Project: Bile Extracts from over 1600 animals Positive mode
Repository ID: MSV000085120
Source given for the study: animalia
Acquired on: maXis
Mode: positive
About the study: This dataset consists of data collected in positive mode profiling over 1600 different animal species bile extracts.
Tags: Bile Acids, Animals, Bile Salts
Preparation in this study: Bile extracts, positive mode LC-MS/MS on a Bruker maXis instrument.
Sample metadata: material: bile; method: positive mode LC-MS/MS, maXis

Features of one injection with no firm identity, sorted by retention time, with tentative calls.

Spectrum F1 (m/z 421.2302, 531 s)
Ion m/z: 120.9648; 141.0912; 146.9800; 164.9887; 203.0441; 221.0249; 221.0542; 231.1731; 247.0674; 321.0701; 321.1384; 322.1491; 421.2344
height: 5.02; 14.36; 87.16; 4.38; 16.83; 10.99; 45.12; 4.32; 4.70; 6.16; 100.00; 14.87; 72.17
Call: Composition C18H39NaO7P+; not identified further. This scan alone may not settle the call. Some main peaks are unassigned, so the spectrum may be mixed.

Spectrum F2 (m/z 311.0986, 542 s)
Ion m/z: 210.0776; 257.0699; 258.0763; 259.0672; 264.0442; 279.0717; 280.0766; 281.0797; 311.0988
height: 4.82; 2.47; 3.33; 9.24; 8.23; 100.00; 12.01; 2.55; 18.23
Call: Ranked ion formulas (unconfirmed): C12H15N4O6+ (53% of fragment height).

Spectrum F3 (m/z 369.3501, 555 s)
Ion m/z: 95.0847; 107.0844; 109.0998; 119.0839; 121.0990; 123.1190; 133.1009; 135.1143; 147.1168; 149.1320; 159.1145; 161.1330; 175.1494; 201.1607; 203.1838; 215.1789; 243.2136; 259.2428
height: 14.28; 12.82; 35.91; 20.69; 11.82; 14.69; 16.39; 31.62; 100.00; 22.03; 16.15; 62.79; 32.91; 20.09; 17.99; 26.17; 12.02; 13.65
label: C7H11+; -; -; -; -; -; C10H13+; -; C11H15+; C11H17+; -; C12H17+; -; -; -; C16H23+ loss of C11H22; -; C19H31+ loss of C8H14
Call: Composition C27H45+; not identified further. This scan alone may not settle the call.

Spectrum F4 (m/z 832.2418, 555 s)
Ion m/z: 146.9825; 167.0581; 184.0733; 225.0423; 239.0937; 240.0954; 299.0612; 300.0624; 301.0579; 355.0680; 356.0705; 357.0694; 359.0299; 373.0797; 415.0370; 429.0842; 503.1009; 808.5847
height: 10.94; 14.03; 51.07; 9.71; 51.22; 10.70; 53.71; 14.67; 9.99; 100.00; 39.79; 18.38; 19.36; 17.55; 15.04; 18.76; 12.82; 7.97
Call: Reads as siloxane background ion.

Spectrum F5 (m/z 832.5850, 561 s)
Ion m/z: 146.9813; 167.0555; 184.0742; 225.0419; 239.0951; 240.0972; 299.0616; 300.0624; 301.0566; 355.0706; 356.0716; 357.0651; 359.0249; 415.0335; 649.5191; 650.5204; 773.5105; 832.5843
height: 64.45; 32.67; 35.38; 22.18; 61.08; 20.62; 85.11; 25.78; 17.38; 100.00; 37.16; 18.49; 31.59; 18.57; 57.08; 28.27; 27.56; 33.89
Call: Reads as siloxane background ion.

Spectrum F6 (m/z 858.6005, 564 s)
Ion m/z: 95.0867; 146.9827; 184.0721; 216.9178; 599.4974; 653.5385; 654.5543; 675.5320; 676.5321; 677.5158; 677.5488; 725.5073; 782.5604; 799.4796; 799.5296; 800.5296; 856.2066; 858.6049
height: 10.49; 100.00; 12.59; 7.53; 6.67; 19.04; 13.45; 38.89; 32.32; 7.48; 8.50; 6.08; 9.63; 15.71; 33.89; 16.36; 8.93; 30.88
label: -; C2H5NaO4P+; C9H12O4+•; -; -; -; C37H78NNaO4P+; -; -; -; -; -; -; -; C45H77NaO8P+ loss of C3H9N; C45H78NaO8P+•; -; precursor
Call: Likely formula C48H86NO8P ([M+Na]+, ion C48H86NNaO8P+). This scan alone may not settle the call.

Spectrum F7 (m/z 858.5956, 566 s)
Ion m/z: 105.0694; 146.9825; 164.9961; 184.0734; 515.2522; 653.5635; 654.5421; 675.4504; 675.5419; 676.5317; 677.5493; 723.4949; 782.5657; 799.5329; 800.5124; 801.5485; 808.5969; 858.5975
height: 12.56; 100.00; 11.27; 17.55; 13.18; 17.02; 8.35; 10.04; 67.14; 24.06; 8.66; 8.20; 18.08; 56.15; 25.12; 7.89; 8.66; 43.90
label: C8H9+; C2H5NaO4P+; -; -; C27H41NaO6P+; -; -; -; -; -; -; -; -; -; -; -; -; precursor
Call: Likely formula C48H86NO8P ([M+Na]+, ion C48H86NNaO8P+). Class: Glycerophospholipids.

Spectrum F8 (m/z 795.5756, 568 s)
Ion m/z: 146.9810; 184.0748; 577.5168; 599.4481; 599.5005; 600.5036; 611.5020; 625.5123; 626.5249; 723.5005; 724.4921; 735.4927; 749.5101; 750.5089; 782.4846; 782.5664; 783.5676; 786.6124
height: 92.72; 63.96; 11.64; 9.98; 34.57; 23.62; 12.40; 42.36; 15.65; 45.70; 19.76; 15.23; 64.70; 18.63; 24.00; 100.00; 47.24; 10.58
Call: Best ion formula, uncertain: C45H81NO8P+.
